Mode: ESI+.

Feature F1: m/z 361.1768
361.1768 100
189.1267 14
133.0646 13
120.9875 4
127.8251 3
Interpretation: Ion formula probably C22H26NaO3+. Retention 6.0 min.
Candidates for C22H26O3 [M+Na]+, with the chance of each: COC(=O)C(C(=O)c1c(C)cc(C(C)(C)C)cc1C)c1ccccc1 (14%); not listed (86%)
Fragment ions: 133.0646 = C9H9O+; 189.1267 = C13H17O+; 361.1768 = C22H26NaO3+ precursor

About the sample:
Sample origin: Homo sapiens
MS platform: Q Exactive
Preparation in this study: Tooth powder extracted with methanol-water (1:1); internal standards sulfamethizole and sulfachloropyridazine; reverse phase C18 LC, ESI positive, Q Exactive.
Clinical group: no disease reported
Material: tooth powder
Method: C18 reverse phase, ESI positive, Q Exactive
Extract: methanol-water (1:1)
Dataset: phase2 1000 teeth
